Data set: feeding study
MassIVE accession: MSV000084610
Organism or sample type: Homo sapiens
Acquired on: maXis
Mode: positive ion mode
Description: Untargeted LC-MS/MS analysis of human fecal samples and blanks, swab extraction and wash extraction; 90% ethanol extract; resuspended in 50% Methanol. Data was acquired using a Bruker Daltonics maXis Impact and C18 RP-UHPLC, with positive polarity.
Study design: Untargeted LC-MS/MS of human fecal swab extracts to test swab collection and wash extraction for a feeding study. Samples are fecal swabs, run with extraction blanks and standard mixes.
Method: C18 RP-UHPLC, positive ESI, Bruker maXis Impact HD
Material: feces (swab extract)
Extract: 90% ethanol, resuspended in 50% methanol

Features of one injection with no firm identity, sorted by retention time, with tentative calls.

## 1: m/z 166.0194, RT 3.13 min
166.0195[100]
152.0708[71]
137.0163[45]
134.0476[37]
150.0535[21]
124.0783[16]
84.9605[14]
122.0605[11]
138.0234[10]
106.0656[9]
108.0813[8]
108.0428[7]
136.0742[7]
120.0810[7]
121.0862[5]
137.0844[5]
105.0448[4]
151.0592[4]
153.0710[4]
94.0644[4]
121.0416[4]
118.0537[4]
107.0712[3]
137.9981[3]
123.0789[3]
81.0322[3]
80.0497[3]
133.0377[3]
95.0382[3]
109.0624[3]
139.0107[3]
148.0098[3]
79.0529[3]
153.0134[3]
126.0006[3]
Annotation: Mass differences fit CO to 138.0234.

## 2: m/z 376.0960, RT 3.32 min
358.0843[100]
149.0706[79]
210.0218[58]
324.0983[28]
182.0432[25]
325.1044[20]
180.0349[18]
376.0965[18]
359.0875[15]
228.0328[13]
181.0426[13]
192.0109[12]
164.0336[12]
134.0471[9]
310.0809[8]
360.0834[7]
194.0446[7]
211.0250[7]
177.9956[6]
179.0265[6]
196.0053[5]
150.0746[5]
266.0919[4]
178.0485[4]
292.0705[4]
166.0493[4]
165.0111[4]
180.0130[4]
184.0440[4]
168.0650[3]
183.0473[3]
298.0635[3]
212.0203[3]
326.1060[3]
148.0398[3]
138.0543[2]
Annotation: [M+H]+ of C17H17N3O5S; best candidate, uncertain: COc1ccc2nc(S(=O)Cc3ncc(C(=O)O)c(OC)c3C)[nH]c2c1.
Chance of each structure for C17H17N3O5S [M+H]+: COc1ccc2nc(S(=O)Cc3ncc(C(=O)O)c(OC)c3C)[nH]c2c1 (53%); something else (47%)

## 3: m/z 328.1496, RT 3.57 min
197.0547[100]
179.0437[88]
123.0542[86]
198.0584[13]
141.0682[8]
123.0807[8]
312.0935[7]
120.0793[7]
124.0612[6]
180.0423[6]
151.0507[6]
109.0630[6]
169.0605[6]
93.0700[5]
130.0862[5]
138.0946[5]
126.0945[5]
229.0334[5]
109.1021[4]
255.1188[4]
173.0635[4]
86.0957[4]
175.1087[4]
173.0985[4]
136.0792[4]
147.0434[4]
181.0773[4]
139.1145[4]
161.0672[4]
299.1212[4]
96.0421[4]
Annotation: Tentative formulas, best first: C14H22N3O6+, score 0.10. Fragments with one fitting formula: 93.0700 C7H9+.

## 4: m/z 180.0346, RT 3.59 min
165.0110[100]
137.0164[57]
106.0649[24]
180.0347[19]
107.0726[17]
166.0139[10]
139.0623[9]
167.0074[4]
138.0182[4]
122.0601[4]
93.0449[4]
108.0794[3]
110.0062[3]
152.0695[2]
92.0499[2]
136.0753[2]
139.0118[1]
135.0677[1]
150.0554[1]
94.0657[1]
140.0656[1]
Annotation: Unknown.

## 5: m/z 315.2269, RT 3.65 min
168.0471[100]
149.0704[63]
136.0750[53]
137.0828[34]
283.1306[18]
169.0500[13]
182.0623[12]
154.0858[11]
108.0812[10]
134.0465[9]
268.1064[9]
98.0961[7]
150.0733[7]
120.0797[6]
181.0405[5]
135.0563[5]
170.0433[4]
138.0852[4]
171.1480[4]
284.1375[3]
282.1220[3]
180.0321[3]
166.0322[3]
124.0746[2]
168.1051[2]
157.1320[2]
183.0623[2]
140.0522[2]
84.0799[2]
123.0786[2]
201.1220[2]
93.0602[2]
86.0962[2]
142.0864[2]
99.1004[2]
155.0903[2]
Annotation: Tentative composition C16H31N2O4+. This scan alone may not settle the call.

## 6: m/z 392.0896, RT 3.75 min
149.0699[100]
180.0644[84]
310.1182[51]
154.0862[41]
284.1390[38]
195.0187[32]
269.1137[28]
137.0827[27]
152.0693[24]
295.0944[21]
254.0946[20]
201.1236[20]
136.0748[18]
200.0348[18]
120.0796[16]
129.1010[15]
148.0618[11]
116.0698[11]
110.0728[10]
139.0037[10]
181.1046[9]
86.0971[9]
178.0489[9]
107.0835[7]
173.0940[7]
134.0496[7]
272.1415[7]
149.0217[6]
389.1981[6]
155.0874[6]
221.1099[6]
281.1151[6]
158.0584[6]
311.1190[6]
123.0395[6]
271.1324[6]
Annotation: Tentative formulas, best first: C15H17F3N3O4S+, score 0.59. Top candidate: [M+H]+ of C15H16F3N3O4S. Fragments with one fitting formula: 116.0698 C5H10NO2+, 86.0971 C5H12N+.

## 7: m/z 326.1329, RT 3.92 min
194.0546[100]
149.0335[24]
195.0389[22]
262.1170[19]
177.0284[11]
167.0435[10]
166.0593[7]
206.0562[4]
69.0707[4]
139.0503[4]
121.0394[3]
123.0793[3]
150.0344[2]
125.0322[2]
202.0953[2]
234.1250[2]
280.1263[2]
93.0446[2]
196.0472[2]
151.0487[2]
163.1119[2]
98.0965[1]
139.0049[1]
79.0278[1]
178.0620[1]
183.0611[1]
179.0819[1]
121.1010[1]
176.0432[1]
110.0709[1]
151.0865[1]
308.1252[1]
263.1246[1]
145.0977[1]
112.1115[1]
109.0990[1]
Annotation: C14H20N3O6+; most likely C14H19N3O6 as [M+H]+. No structure assigned.

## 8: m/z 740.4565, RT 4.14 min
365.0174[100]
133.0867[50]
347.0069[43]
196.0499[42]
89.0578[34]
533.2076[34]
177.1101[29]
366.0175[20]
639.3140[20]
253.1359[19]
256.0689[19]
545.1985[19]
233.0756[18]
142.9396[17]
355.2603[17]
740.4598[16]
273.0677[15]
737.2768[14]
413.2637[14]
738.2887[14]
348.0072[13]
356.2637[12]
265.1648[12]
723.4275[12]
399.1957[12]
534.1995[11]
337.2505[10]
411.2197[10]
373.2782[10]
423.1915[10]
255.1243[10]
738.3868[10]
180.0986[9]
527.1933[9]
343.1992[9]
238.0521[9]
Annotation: Mass differences fit NH3 to 723.4275.
